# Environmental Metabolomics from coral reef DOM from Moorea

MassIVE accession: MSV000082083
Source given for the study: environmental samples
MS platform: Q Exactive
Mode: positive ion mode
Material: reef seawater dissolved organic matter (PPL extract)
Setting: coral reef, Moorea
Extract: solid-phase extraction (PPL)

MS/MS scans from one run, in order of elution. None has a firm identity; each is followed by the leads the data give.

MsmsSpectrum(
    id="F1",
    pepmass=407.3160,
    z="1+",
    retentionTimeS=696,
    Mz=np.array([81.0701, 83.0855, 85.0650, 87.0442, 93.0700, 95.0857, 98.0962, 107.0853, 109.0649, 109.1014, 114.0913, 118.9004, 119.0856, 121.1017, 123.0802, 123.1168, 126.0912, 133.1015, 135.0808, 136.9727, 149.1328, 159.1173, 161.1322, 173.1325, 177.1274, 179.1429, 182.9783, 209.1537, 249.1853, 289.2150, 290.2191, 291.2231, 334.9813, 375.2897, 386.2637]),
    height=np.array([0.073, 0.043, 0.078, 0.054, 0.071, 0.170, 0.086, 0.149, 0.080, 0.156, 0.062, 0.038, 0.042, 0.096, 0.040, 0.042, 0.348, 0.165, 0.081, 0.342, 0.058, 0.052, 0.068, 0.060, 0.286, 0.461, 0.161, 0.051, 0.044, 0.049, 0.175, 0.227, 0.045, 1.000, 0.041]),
    ion=["C6H9+", "C6H11+", "C5H9O+", "C4H7O2+", "C7H9+", "C7H11+", "", "C8H11+", "C7H9O+", "C8H13+", "", "", "C9H11+", "C9H13+", "C8H11O+", "C9H15+", "", "C10H13+", "C9H11O+", "", "C11H17+", "C12H15+", "C12H17+", "C13H17+", "C12H17O+", "C12H19O+", "", "C13H21O2+ (C12H22O2 lost)", "C16H25O2+ (C9H18O2 lost)", "", "", "", "", "C24H39O3+ (CH4O lost)", ""]
)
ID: C25H43O4+; most likely C25H42O4 as [M+H]+. No structure assigned. This scan alone may not settle the call. Estimated probability 0.71.

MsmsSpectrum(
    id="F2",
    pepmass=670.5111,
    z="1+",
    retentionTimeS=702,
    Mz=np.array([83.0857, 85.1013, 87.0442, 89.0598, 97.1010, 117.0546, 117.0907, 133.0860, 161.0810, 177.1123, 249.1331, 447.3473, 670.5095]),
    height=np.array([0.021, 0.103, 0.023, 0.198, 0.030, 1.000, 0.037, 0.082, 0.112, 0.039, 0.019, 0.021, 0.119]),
    ion=["", "C6H13+", "", "C4H9O2+", "", "C5H9O3+", "", "C6H13O3+", "C7H13O4+", "", "", "", "C34H72NO11+ precursor"]
)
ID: Best ion formula, uncertain: C34H72NO11+. The call may need more than this one scan. Estimated probability 0.63.
Structure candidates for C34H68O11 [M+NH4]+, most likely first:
CCCCCCCCCCCCCCCC(=O)OCCOCCOCCOCCOCCOCCOCCOCCOCCO 21%
none of these 79%

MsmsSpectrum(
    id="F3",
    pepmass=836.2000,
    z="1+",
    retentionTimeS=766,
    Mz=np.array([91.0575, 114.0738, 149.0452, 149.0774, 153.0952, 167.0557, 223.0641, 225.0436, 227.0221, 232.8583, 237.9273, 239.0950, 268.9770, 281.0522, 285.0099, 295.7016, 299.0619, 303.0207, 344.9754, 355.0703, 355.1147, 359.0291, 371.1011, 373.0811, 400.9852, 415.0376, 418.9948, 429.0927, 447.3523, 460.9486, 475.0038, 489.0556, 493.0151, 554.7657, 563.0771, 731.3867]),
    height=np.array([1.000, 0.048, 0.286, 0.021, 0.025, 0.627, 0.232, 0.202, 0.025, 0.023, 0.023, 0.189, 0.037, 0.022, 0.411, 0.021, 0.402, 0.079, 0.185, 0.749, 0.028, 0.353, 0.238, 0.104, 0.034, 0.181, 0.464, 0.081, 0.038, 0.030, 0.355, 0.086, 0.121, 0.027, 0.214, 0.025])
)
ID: Reads as siloxane background ion. Estimated probability 0.95.

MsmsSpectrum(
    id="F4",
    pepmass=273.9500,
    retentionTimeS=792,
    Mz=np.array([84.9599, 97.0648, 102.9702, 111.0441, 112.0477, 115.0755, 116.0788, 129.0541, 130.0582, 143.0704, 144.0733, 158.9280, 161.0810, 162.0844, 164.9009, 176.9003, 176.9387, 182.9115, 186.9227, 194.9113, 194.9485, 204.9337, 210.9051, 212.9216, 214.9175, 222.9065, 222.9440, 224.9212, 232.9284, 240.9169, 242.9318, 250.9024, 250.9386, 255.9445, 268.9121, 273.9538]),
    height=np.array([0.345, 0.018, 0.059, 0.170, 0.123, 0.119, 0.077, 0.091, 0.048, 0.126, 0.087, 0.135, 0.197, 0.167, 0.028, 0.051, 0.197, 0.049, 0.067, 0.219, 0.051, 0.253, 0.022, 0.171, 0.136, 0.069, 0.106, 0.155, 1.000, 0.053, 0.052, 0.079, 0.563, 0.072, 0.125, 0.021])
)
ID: Reads as inorganic or metal-containing ion. Estimated probability 0.80.

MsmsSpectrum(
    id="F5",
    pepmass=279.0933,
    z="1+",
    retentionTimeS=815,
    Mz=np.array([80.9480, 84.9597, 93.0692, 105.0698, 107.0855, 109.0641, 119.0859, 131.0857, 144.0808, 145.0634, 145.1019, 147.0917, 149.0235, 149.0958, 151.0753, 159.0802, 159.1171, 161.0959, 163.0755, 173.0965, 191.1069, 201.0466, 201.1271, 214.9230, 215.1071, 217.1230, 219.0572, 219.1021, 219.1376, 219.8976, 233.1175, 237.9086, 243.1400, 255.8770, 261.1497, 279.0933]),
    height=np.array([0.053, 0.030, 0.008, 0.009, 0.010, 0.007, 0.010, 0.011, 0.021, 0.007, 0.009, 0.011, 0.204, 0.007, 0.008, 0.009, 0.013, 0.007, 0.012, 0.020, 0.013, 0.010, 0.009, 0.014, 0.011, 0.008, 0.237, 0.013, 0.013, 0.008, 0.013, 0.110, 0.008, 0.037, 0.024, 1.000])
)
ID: The ion is C18H16OP+. This scan alone may not settle the call.
